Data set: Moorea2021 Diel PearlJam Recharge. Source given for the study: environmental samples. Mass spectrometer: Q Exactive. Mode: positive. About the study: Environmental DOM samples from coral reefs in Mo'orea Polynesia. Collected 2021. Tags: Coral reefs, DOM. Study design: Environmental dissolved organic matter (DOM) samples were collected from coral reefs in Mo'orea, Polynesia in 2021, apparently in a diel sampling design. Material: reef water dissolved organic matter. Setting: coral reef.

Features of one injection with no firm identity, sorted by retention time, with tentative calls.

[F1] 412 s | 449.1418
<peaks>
	449.140	100% "C20H26NaO10+ (precursor)"
	215.032	13% "C10H8NaO4+"
	193.050	12% "C10H9O4+"
	283.115	10% "C12H20NaO6+"
	277.067	4%
	281.101	3% "C12H18NaO6+"
	168.981	2%
	133.086	1% "C6H13O3+"
	133.101	1% "C10H13+"
	95.049	1% "C6H7O+"
	322.223	1%
	195.099	1% "C9H16NaO3+"
	225.044	1%
	149.023	1% "C8H5O3+"
	213.128	1% "C15H17O+"
	155.070	1% "C8H11O3+"
	417.158	1%
	109.065	1% "C7H9O+"
	89.060	1% "C4H9O2+"
	161.095	1%
	137.009	1%
	139.075	1% "C8H11O2+"
</peaks>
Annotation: C20H26NaO10+; most likely C20H26O10 as [M+Na]+. No structure assigned.
Possible structures for C20H26O10 [M+Na]+ (probability): O=C(O)CCCCC(=O)OCCOCCOCCOC(=O)c1ccc(C(=O)O)cc1 (in silico) 12%; something else 88%

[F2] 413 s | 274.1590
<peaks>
	131.086	100% "C10H11+"
	144.081	62% "C10H10N+"
	274.159	56% "C20H20N+ (precursor)"
	109.101	31% "C8H13+"
	207.138	20%
	225.149	13%
	239.164	11%
	165.128	6%
	127.112	6%
	147.117	6% "C11H15+"
	107.086	5% "C8H11+"
	189.127	5%
	149.096	4%
	161.132	4%
	197.154	3%
	179.144	3%
	121.101	3%
</peaks>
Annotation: C20H20N+; most likely C20H19N as [M+H]+. No structure assigned.

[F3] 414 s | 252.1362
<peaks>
	203.083	100% "C10H16ClO2+"
	167.107	81%
	149.096	58%
	107.086	51% "C8H11+"
	131.086	21% "C10H11+"
	185.073	14% "C10H14ClO+"
	109.065	10% "C7H9O+"
	121.101	9% "C9H13+"
	79.054	7% "C6H7+"
	85.065	6% "C5H9O+"
	105.070	6% "C8H9+"
	127.031	6% "C7H8Cl+"
	143.062	5% "C8H12Cl+"
	125.096	3%
	91.054	3%
	93.070	2%
	202.100	2%
	123.080	2%
</peaks>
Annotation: Best ion formula, uncertain: C11H23ClNO3+.

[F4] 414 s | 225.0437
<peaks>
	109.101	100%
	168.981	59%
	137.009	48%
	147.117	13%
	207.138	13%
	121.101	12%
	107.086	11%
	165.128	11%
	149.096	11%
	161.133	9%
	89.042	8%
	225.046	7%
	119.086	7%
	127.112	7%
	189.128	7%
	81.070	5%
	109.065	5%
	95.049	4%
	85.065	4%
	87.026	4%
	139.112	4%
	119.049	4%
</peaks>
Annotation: Losses from the precursor: C4H8 to 168.981. No confident formula. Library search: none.

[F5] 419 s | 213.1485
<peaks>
	139.003	100%
	137.096	51% "C9H13O+"
	157.013	45%
	195.138	42% "C12H19O2+"
	121.101	39% "C9H13+"
	149.133	31% "C11H17+"
	177.128	30% "C12H17O+"
	111.008	24%
	109.101	20% "C8H13+"
	135.117	14% "C10H15+"
	107.086	14% "C8H11+"
	213.145	11%
	119.086	10% "C9H11+"
	111.080	10% "C7H11O+"
	93.070	10% "C7H9+"
	85.065	8% "C5H9O+"
	139.076	8% "C8H11O2+"
	159.117	7% "C12H15+"
	125.096	7% "C8H13O+"
	95.085	7% "C7H11+"
	88.076	6%
	83.086	6% "C6H11+"
</peaks>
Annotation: C12H21O3+; most likely C12H20O3 as [M+H]+. No structure assigned.

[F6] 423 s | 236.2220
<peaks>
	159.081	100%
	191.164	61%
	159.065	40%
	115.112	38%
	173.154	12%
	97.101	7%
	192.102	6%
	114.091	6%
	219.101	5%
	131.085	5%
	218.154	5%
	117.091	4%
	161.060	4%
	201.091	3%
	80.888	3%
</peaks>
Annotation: Losses from the precursor: C2H7N to 191.164. No confident formula. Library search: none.

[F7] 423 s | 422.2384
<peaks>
	187.097	100% "C9H15O4+"
	217.107	54% "C10H17O5+"
	155.070	33% "C8H11O3+"
	359.174	18%
	422.238	17% "C19H36NO9+ (precursor)"
	405.193	17%
	387.182	16%
	173.081	11% "C8H13O4+"
	341.175	9%
	369.170	9%
	109.101	7% "C8H13+"
	345.167	7%
	387.139	7%
	107.086	7% "C8H11+"
	295.170	6%
	111.044	6% "C6H7O2+"
	114.091	6%
	327.121	6%
	243.178	6%
	89.060	5% "C4H9O2+"
	309.186	5%
	239.144	5%
</peaks>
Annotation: C19H36NO9+; most likely C19H32O9 as [M+NH4]+. No structure assigned. A better scan would help confirm this.

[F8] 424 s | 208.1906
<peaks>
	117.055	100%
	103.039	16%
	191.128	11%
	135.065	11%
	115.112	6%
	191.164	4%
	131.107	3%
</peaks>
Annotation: C10H26NO3+; most likely C10H22O3 as [M+NH4]+. No structure assigned. Some main peaks are unassigned, so the spectrum may be mixed.

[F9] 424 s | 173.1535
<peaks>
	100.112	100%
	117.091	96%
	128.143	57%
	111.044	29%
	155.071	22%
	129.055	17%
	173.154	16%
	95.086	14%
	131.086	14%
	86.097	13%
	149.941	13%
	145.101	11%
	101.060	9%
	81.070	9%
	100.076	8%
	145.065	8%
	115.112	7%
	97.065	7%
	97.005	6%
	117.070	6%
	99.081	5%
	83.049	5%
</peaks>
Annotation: Losses from the precursor: C4H8 to 117.091. Fragments with one fitting formula: 128.143 C8H18N+, 117.091 C6H13O2+, 115.112 C7H15O+, 101.060 C5H9O2+, 100.112 C6H14N+, 100.076 C5H10NO+, 99.081 C6H11O+. No confident formula. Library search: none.

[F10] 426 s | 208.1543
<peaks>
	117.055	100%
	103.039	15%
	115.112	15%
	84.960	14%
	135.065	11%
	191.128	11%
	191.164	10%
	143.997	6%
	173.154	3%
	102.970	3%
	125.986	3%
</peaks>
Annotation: C9H22NO4+; most likely C9H18O4 as [M+NH4]+. No structure assigned. Some main peaks are unassigned, so the spectrum may be mixed.

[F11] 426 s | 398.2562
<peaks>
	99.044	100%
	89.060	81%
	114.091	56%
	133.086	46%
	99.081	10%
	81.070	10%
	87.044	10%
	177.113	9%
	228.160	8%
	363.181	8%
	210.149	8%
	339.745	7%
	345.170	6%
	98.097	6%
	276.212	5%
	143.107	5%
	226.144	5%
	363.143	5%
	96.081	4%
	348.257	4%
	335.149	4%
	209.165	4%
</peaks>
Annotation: Fragments with one fitting formula: 133.086 C6H13O3+, 114.091 C6H12NO+, 99.081 C6H11O+, 99.044 C5H7O2+, 98.097 C6H12N+, 89.060 C4H9O2+, 87.044 C4H7O2+, 81.070 C6H9+. Commonly read as 133.086 (polyethylene glycol unit), 89.060 (polyethylene glycol unit), though other structures fit. No confident formula. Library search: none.

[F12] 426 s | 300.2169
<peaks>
	111.044	100% "C6H7O2+"
	237.148	78% "C14H21O3+"
	219.138	57% "C14H19O2+"
	283.154	51%
	99.044	39% "C5H7O2+"
	265.145	32%
	121.101	27% "C9H13+"
	205.123	23% "C13H17O2+"
	159.117	23% "C12H15+"
	83.049	21% "C5H7O+"
	283.117	19%
	109.065	18% "C7H9O+"
	247.133	18%
	179.107	17%
	81.070	17% "C6H9+"
	177.127	15%
	119.086	15% "C9H11+"
	223.133	15% "C13H19O3+"
	163.076	14% "C10H11O2+"
	233.118	14%
	251.128	14%
	201.128	13% "C14H17O+"
</peaks>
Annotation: C16H30NO4+; most likely C16H26O4 as [M+NH4]+. No structure assigned.

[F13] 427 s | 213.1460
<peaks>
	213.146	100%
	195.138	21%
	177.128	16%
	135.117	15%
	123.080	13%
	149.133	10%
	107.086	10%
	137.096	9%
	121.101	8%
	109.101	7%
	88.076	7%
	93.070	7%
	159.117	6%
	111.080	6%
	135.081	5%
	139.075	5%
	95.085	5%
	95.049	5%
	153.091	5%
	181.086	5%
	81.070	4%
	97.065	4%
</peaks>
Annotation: Best ion formula, uncertain: C10H22NaO3+. This ion alone may not settle the call.

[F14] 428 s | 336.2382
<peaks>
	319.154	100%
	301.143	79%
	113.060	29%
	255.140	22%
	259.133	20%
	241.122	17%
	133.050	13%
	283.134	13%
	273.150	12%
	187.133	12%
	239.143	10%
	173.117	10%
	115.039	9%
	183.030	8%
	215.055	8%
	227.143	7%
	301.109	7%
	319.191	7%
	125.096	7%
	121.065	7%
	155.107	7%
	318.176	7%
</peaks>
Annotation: Best ion formula, uncertain: C16H34NO6+. A better scan would help confirm this. Some main peaks are unassigned, so the spectrum may be mixed.

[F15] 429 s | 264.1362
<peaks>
	232.110	100% "C11H19ClNO2+"
	204.115	75% "C10H19ClNO+"
	122.073	17% "C5H13ClN+"
	264.136	9% "C12H23ClNO3+ (precursor)"
	111.044	7% "C6H7O2+"
	105.047	4%
	115.075	4%
	85.065	3%
	129.055	3%
	186.104	3%
	143.070	2%
	214.099	2%
</peaks>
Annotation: Best ion formula, uncertain: C12H23ClNO3+.

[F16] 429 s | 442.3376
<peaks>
	117.091	100% "C6H13O2+"
	175.133	44% "C9H19O3+"
	99.044	43% "C5H7O2+"
	89.060	18% "C4H9O2+"
	233.175	17% "C12H25O4+"
	425.311	16% "C21H45O8+"
	133.086	12% "C6H13O3+"
	115.076	9% "C6H11O2+"
	99.080	8% "C6H11O+"
	251.185	6% "C12H27O5+"
	101.096	5% "C6H13O+"
	87.044	3%
	361.164	3%
	379.175	3%
	407.210	3%
	365.159	3%
	177.112	2%
	361.203	2%
	329.139	2%
	347.149	2%
	97.065	2%
	393.155	2%
</peaks>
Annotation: [M+NH4]+ of C21H44O8; a weak lead is PPG (7), CC(O)COC(C)COC(C)COC(C)COC(C)COC(C)COC(C)CO or something close to it.
Possible structures for C21H44O8 [M+NH4]+ (probability): PPG (7), CC(O)COC(C)COC(C)COC(C)COC(C)COC(C)COC(C)CO 8%; OCCCOCCCOCCCOCCCOCCCOCCCOCCCO 3%; something else 89%

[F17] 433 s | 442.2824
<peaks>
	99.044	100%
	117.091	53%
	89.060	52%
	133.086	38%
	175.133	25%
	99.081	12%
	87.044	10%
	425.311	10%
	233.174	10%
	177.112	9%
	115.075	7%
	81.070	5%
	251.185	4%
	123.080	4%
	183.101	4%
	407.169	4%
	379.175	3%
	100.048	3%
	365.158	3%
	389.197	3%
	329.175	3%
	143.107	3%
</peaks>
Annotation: Fragments with one fitting formula: 133.086 C6H13O3+, 117.091 C6H13O2+, 115.075 C6H11O2+, 99.081 C6H11O+, 99.044 C5H7O2+, 89.060 C4H9O2+, 87.044 C4H7O2+, 81.070 C6H9+. Commonly read as 133.086 (polyethylene glycol unit), 89.060 (polyethylene glycol unit), though other structures fit. No confident formula. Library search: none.

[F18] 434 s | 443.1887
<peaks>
	443.189	100% "C19H32NaO10+ (precursor)"
	257.100	33% "C10H18NaO6+"
	99.044	19% "C5H7O2+"
	283.115	10% "C12H20NaO6+"
	89.060	9% "C4H9O2+"
	101.060	8% "C5H9O2+"
	117.091	6% "C6H13O2+"
	133.086	6% "C6H13O3+"
	155.071	4% "C8H11O3+"
	187.097	3% "C9H15O4+"
	100.048	3%
	175.133	2% "C9H19O3+"
	99.080	2% "C6H11O+"
	118.094	2%
	426.316	1%
	81.070	1% "C6H9+"
	87.044	1%
	177.113	1%
	198.150	1%
	111.044	1%
	133.101	1%
	176.137	1%
</peaks>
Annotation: C19H32NaO10+; most likely C19H32O10 as [M+Na]+. No structure assigned.

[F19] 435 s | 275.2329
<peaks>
	198.149	100% "C11H20NO2+"
	230.175	41% "C12H24NO3+"
	170.154	34% "C10H20NO+"
	88.112	9% "C5H14N+"
	111.044	3%
	85.065	2%
	217.052	2%
</peaks>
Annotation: Best ion formula, uncertain: C14H31N2O3+.
Possible structures for C14H27NO3 [M+NH4]+ (probability): 7-(heptylamino)-7-oxoheptanoic acid, CCCCCCCNC(=O)CCCCCC(=O)O 42%; 8-(hexylamino)-8-oxooctanoic acid, CCCCCCNC(=O)CCCCCCC(=O)O 7%; something else 51%

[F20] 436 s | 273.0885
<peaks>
	215.047	100% "C9H12O4P+"
	187.016	63% "C7H8O4P+"
	175.016	45% "C6H8O4P+"
	117.070	13% "C9H9+"
	98.984	7% "H4O4P+"
	205.026	7% "C7H10O5P+"
	115.054	6% "C9H7+"
	135.080	5% "C9H11O+"
	177.091	4% "C11H13O2+"
	163.076	4% "C10H11O2+"
	107.049	4%
	241.107	4%
	273.087	3% "C12H18O5P+ (precursor)"
	95.085	3%
	107.086	3%
	223.096	3%
	197.036	3%
	167.107	2%
</peaks>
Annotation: Best ion formula, uncertain: C12H18O5P+.

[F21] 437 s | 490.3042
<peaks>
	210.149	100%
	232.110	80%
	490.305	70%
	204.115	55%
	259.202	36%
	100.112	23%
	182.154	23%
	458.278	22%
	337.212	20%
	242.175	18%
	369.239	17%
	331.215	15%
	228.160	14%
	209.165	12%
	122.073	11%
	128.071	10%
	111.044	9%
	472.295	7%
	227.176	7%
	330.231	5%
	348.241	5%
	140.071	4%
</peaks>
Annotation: Losses from the precursor: CH4O to 458.278. Fragments with one fitting formula: 128.071 C6H10NO2+, 111.044 C6H7O2+, 100.112 C6H14N+. Formula candidates: C24H45ClN3O5+ 0.13. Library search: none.

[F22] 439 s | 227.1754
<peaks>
	100.112	100% "C6H14N+"
	123.080	88% "C8H11O+"
	169.086	49%
	227.176	47% "C12H23N2O2+ (precursor)"
	149.096	38% "C10H13O+"
	121.101	33% "C9H13+"
	109.065	32% "C7H9O+"
	209.166	20%
	135.081	20% "C9H11O+"
	209.153	17%
	191.107	16%
	163.112	15% "C11H15O+"
	113.060	12% "C6H9O2+"
	107.086	10% "C8H11+"
	90.977	7%
	153.091	7% "C9H13O2+"
	111.044	7% "C6H7O2+"
	145.101	7% "C11H13+"
	81.070	6% "C6H9+"
	173.096	6%
	119.086	6% "C9H11+"
	95.086	6% "C7H11+"
</peaks>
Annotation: C12H23N2O2+; most likely C12H22N2O2 as [M+H]+. No structure assigned.
